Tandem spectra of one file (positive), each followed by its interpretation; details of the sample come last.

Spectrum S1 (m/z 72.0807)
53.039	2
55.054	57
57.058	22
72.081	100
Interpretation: Ion C4H10N+, likely [M+H]+ of C4H9N; structure open. Estimated probability 0.92. It comes off at 51 s.
Candidates, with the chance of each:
  Pyrrolidine, C1CCNC1 as [M+H]+ 0.12
  1-amino-2-methylpropan-2-ol, CC(C)(O)CN as [M+H-H2O]+ 0.05
  none of these 0.83
Annotated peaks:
  m/z 55.054 C4H7+ (loss of NH3)
  m/z 72.081 C4H10N+ (precursor)

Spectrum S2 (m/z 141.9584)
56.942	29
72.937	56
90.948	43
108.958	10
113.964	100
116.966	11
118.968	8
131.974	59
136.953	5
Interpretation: Likely inorganic or metal-containing ion. Estimated probability 0.80. It comes off at 49 s.

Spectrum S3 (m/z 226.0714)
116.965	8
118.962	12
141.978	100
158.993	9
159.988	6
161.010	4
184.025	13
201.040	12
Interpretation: Precursor loses C3H6 to 184.025. Formula candidates: C11H16NS2+ 0.33. It comes off at 57 s.

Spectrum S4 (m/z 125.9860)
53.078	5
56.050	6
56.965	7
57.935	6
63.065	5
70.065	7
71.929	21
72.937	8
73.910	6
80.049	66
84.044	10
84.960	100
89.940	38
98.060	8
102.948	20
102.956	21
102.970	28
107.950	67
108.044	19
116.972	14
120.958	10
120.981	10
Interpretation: Likely inorganic or metal-containing ion. Estimated probability 0.80. It comes off at 52 s.

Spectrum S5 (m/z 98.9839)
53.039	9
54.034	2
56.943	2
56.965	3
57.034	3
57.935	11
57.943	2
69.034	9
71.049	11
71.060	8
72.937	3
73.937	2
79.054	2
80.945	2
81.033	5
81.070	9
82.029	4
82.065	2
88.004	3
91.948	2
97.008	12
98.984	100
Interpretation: Unassigned. It comes off at 53 s.

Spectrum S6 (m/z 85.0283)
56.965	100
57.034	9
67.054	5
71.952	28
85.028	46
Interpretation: Ion C4H5O2+, likely [M+H]+ of C4H4O2; structure open. Some main peaks are unassigned, so the spectrum may be mixed. It comes off at 53 s.

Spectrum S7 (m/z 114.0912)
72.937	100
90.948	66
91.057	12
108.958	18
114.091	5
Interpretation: Ion formula probably C6H12NO+. Some main peaks are unassigned, so the spectrum may be mixed. It comes off at 54 s.

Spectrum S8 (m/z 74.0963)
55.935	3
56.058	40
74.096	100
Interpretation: The ion is C4H12N+. It comes off at 50 s.

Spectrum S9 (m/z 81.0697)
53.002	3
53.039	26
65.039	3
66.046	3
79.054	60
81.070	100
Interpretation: The ion is C6H9+. It comes off at 45 s.

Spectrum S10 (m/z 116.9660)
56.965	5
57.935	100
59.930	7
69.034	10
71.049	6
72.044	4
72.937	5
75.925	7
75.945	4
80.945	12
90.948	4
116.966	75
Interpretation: Likely inorganic or metal-containing ion. Estimated probability 0.80. It comes off at 53 s.

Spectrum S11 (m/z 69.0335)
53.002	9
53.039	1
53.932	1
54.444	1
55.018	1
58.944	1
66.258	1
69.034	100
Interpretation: Ion formula probably C4H5O+. Estimated probability 0.68. It comes off at 53 s.
Candidates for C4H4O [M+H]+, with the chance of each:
  cycloprop-2-yn-1-ylmethanol, OCC1C#C1 0.22
  bicyclo[1.1.0]but-2-en-1-ol, OC12C=C1C2 0.04
  none of these 0.74
Annotated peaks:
  m/z 53.002 C3HO+ (loss of CH4)
  m/z 55.018 C3H3O+ (loss of CH2)
  m/z 69.034 C4H5O+ (precursor)

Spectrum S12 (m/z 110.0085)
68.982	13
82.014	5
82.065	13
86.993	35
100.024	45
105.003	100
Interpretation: Reads as magnesium adduct ion (MgC3H4NO2+). Estimated probability 0.96. It comes off at 55 s.

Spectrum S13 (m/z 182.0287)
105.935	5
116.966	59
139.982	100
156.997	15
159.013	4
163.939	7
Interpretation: Likely inorganic or metal-containing ion. Estimated probability 0.80. It comes off at 57 s.

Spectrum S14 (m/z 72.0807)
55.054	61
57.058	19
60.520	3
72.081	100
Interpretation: The ion is C4H10N+. Estimated probability 1.00. It comes off at 58 s.
Annotated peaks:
  m/z 55.054 C4H7+ (loss of NH3)
  m/z 72.081 C4H10N+ (precursor)

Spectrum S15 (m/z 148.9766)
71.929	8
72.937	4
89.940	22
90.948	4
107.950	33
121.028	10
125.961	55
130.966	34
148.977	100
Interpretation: Likely inorganic or metal-containing ion. Estimated probability 0.80. It comes off at 45 s.

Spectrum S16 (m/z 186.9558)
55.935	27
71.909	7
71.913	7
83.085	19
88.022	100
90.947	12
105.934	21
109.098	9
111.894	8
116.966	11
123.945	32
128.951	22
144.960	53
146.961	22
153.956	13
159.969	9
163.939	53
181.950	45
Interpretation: Likely inorganic or metal-containing ion. Estimated probability 0.80. It comes off at 53 s.

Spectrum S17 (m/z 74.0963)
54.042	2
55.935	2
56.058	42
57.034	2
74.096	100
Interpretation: The ion is C4H12N+. It comes off at 56 s.

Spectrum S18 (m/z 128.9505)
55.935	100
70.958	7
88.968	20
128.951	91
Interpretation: Likely inorganic or metal-containing ion. Estimated probability 0.80. It comes off at 56 s.

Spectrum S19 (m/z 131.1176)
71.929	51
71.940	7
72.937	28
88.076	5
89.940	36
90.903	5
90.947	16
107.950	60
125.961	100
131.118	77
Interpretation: The ion is C6H15N2O+. Some main peaks are unassigned, so the spectrum may be mixed. It comes off at 58 s.

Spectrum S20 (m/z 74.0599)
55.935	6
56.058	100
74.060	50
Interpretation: The ion is C3H8NO+. Possibly formed in the source. It comes off at 55 s.

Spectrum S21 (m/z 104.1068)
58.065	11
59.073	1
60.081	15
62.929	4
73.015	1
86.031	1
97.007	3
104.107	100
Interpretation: Tentatively Choline, C[N+](C)(C)CCO or a related isomer (C5H14NO, [M]+). Class: Organonitrogen compounds. Estimated probability 0.60. It comes off at 51 s.
Candidates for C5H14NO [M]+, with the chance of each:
  Choline, C[N+](C)(C)CCO 0.45
  none of these 0.55
Annotated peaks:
  m/z 58.065 C3H8N+ (loss of C2H6O)
  m/z 60.081 C3H10N+ (loss of C2H4O)
  m/z 104.107 C5H14NO+ (precursor)

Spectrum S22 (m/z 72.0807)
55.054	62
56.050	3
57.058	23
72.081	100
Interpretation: Ion C4H10N+, likely [M+H]+ of C4H9N; structure open. Estimated probability 0.92. It comes off at 44 s.
Candidates, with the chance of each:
  Pyrrolidine, C1CCNC1 as [M+H]+ 0.12
  1-amino-2-methylpropan-2-ol, CC(C)(O)CN as [M+H-H2O]+ 0.05
  none of these 0.83
Annotated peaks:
  m/z 55.054 C4H7+ (loss of NH3)
  m/z 56.050 C3H6N+ (loss of CH4)
  m/z 72.081 C4H10N+ (precursor)

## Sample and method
Species: Homo sapiens
Method: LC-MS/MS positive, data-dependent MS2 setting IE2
Material: plasma
Data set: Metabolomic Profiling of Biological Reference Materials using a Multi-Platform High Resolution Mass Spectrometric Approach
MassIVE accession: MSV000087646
